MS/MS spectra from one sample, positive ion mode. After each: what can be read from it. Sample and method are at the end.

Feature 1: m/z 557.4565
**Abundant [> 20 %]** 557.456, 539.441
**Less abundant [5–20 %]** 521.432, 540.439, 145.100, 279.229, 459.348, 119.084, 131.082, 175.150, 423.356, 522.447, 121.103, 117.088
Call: Tentative composition C36H61O4+. Another ion of the same compound would help confirm this. (p = 0.68). Eluted at 354 s.
Assigned peaks: 557.456 C36H61O4+ (precursor) | 539.441 C36H59O3+ (loss of H2O) | 521.432 C36H57O2+ (loss of 2 H2O) | 459.348 C29H47O4+ (loss of C7H14) | 423.356 C30H47O+ | 279.229 C18H31O2+ | 145.100 C11H13+ | 119.084 C9H11+

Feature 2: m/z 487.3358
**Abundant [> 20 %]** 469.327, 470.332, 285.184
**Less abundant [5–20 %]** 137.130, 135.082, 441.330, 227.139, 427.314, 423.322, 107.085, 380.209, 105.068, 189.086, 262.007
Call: Tentative composition C30H47O5+. A better scan would help confirm this. (p = 0.75). Eluted at 419 s.
Assigned peaks: 469.327 C30H45O4+ (loss of H2O) | 441.330 C29H45O3+ (loss of CH2O2) | 427.314 C28H43O3+ (loss of C2H4O2) | 423.322 C29H43O2+ (loss of CH2O2 + H2O) | 285.184 C19H25O2+ | 137.130 C10H17+ | 107.085 C8H11+ | 105.068 C8H9+
Chance of each structure for C30H46O5 [M+H]+: Quillaic acid, CC1(C)CCC2(C(=O)O)C(O)CC3(C)C(=CCC4C5(C)CCC(O)C(C)(C=O)C5CCC43C)C2C1 (11%) | actinidic acid, C=C1CCC2(C(=O)O)CCC3(C)C(=CCC4C5(C)CC(O)C(O)C(C)(CO)C5CCC43C)C2C1C (3%) | something else (86%)

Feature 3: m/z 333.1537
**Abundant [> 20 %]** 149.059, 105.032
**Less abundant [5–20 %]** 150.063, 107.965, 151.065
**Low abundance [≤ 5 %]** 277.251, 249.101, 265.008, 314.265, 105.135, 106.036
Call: Likely Diethylene glycol dibenzoate, O=C(OCCOCCOC(=O)c1ccccc1)c1ccccc1 (C18H18O5, [M+NH4]+). What was isolated is the M+1 isotope of that ion. (p = 0.74). Eluted at 567 s.

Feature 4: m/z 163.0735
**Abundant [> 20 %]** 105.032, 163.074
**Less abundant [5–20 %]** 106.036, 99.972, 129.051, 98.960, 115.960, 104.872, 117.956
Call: Tentative composition C10H11O2+. A better scan would help confirm this. (p = 0.59). Eluted at 577 s.
Assigned peaks: 163.074 C10H11O2+ (precursor) | 105.032 C7H5O+ (loss of C3H6O)
Chance of each structure for C10H10O2 [M+H]+: Allyl benzoate, C=CCOC(=O)c1ccccc1 (19%) | Benzoylacetone, CC(=O)CC(=O)c1ccccc1 (5%) | something else (76%)

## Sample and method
Sample origin: Homo sapiens
MS platform: maXis
Run details: material: skin swab
Project: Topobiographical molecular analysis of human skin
